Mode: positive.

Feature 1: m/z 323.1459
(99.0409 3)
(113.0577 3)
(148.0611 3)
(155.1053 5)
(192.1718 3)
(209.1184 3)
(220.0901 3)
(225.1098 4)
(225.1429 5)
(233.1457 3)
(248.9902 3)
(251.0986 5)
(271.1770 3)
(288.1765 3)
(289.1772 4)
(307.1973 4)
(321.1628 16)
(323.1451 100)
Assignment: By mass alone: 148.0611 C6H6N5+. Formula: undetermined. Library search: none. tR 3.3 min.

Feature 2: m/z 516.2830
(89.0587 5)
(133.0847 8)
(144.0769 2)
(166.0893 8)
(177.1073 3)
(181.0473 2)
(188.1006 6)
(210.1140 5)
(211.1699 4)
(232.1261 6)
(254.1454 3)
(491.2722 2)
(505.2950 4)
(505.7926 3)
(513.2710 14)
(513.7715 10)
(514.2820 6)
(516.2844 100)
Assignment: Ion formula probably C22H46NO10S+. This scan alone may not settle the call. tR 3.3 min.

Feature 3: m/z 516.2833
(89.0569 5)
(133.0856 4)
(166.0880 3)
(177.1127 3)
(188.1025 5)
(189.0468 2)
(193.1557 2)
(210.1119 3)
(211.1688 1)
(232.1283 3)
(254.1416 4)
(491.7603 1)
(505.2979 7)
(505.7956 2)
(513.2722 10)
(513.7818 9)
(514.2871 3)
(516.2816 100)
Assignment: Ion formula probably C22H46NO10S+. This scan alone may not settle the call. tR 3.3 min.
